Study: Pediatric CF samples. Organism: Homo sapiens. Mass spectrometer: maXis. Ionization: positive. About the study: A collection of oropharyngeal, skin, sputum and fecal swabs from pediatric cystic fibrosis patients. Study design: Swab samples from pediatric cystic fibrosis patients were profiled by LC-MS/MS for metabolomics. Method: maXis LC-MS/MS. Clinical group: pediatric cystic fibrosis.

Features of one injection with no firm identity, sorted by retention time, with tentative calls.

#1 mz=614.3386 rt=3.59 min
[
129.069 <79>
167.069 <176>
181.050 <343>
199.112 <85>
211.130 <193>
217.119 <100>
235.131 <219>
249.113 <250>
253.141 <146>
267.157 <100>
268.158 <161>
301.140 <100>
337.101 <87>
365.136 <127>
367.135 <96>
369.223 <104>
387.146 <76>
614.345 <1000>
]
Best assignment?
Low-mass fragments fit 129.069 C10H9+.

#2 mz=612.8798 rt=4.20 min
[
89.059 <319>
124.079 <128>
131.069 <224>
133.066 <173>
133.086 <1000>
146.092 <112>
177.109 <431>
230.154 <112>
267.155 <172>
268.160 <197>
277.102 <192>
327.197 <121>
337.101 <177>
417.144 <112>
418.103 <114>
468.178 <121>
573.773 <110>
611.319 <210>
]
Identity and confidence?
Low-mass fragments fit 133.086 C6H13O3+, 89.059 C4H9O2+. Possible markers: 133.086 (polyethylene glycol unit), 89.059 (polyethylene glycol unit).

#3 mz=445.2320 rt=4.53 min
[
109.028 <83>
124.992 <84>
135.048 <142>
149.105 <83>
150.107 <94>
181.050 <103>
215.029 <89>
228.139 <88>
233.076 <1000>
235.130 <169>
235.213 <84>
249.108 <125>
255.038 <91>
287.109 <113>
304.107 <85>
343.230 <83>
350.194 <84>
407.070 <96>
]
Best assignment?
Ion formula probably C24H33N2O6+.
Peaks:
350.194 C19H28NO5+
249.108 C9H17N2O6+
233.076 C8H13N2O6+
215.029 C7H7N2O6+
181.050 C9H9O4+
109.028 C6H5O2+

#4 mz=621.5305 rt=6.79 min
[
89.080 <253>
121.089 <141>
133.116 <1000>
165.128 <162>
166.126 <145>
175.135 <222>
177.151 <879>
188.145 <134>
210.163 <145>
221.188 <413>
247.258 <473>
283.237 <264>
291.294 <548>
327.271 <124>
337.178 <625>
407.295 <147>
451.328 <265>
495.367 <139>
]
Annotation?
Low-mass fragments fit 165.128 C11H17O+.

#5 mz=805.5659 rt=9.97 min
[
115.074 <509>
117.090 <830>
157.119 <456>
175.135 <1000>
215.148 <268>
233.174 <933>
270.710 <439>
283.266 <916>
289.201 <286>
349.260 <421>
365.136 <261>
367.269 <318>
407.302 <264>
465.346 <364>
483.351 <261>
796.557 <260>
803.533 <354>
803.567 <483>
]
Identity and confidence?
Unknown.

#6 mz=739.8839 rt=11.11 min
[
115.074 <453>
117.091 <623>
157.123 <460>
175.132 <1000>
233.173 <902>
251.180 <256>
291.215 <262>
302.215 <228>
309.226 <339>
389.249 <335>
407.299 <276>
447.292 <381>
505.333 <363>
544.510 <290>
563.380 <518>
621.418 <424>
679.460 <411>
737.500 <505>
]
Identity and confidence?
Low-mass fragments fit 157.123 C9H17O2+, 117.091 C6H13O2+.

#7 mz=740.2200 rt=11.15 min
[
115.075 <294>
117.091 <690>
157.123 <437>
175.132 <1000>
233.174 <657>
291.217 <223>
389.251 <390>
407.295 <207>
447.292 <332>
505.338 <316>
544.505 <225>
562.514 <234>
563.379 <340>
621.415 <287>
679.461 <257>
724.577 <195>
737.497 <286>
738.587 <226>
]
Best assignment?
Low-mass fragments fit 157.123 C9H17O2+, 117.091 C6H13O2+.

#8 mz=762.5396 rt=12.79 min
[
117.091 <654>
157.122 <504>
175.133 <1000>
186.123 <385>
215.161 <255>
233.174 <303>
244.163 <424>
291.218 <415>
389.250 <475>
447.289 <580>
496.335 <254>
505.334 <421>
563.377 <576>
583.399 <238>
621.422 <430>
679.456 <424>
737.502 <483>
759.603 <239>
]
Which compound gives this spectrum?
Low-mass fragments fit 157.122 C9H17O2+, 117.091 C6H13O2+.
